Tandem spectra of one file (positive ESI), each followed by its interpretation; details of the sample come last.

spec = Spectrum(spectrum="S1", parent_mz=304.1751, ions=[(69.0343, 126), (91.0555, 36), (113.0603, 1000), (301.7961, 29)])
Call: Likely C=C(C)C(=O)OCCOCCOCCOC(=O)C(=C)C (C14H22O6, [M+NH4]+). Class: Carboxylic acids and derivatives. Estimated probability 0.75. It comes off at 661 s. Collision energy 40.
Fragment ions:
113.0603 C6H9O2+ from *CCOC(=O)C(=C)C
69.0343 C4H5O+ from *C(=O)C(=C)C
Chance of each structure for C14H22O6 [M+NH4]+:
C=C(C)C(=O)OCCOCCOCCOC(=O)C(=C)C (0.75)
other (0.25)

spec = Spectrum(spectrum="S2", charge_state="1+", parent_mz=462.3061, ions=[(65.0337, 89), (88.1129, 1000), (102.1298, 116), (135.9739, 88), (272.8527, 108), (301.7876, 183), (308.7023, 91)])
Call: Formula candidates: C23H44NO8+ 0.16. Fragments with one fitting formula: 88.1129 C5H14N+. It comes off at 674 s. Collision energy 40.

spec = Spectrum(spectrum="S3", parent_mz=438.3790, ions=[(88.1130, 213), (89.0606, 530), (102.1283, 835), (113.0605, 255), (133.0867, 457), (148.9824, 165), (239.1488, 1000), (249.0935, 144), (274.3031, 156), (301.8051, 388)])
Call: The ion is C23H52NO6+. A better scan would help confirm this. It comes off at 685 s. Collision energy 40.

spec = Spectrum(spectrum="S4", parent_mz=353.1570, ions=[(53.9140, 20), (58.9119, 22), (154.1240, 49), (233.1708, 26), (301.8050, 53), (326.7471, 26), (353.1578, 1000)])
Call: The ion is C16H26NaO7+. This ion alone may not settle the call. It comes off at 687 s. Collision energy 40.

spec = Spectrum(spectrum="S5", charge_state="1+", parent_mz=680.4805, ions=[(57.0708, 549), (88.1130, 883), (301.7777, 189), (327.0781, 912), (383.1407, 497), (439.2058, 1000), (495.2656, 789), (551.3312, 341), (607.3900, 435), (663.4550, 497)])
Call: The ion is C42H67NO4P+. This ion alone may not settle the call. It comes off at 687 s. Collision energy 40.

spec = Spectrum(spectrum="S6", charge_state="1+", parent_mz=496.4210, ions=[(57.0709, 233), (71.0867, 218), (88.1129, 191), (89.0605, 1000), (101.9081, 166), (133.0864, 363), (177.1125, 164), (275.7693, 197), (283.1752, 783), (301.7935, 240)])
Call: Best ion formula, uncertain: C26H58NO7+. Estimated probability 0.68. It comes off at 695 s. Collision energy 40.
Fragment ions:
71.0867 C5H11+
57.0709 C4H9+
Chance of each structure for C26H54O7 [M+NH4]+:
3,6,9,12,15,18-Hexaoxadotriacontan-1-ol, CCCCCCCCCCCCCCOCCOCCOCCOCCOCCOCCO (0.29)
other (0.71)

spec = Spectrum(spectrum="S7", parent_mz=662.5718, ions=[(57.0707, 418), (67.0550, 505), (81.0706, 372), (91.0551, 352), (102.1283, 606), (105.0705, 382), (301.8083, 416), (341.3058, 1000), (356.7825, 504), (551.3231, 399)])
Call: The ion is C41H76NO5+. A better scan would help confirm this. It comes off at 699 s. Collision energy 40.

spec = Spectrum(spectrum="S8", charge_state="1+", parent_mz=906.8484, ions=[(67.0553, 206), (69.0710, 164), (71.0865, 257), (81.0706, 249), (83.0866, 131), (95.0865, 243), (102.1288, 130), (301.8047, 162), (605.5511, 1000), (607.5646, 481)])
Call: The ion is C57H112NO6+. It comes off at 700 s. Collision energy 40.

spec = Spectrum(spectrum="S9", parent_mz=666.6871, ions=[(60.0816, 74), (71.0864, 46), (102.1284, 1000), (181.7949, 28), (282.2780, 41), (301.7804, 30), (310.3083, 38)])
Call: Formula candidates: C42H88N3O2+ 0.59. If C42H88N3O2+: peaks explained: 102.1284 C6H16N+, 71.0864 C5H11+, 60.0816 C3H10N+. It comes off at 708 s. Collision energy 40.

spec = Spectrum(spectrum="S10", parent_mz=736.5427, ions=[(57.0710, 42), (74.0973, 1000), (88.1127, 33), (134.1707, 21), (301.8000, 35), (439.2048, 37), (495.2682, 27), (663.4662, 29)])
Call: Formula candidates: C46H75NO4P+ 0.44. Fragments with one fitting formula: 74.0973 C4H12N+. It comes off at 716 s. Collision energy 40.

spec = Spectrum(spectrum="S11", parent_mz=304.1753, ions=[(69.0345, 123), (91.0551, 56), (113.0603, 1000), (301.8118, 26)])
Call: Likely C=C(C)C(=O)OCCOCCOCCOC(=O)C(=C)C (C14H22O6, [M+NH4]+). Class: Carboxylic acids and derivatives. Estimated probability 0.75. It comes off at 719 s. Collision energy 40.
Fragment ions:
113.0603 C6H9O2+ from *CCOC(=O)C(=C)C
91.0551 C7H7+
69.0345 C4H5O+ from *C(=O)C(=C)C
Chance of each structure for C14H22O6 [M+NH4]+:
C=C(C)C(=O)OCCOCCOCCOC(=O)C(=C)C (0.75)
other (0.25)

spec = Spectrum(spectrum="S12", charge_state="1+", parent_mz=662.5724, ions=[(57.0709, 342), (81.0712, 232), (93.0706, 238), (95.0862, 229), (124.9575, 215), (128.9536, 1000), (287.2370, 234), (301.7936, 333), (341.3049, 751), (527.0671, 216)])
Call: The ion is C41H76NO5+. A better scan would help confirm this. It comes off at 766 s. Collision energy 40.

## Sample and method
MS platform: Thermo Q Exactive HF hybrid Orbitrap
Run type: blank
Dataset: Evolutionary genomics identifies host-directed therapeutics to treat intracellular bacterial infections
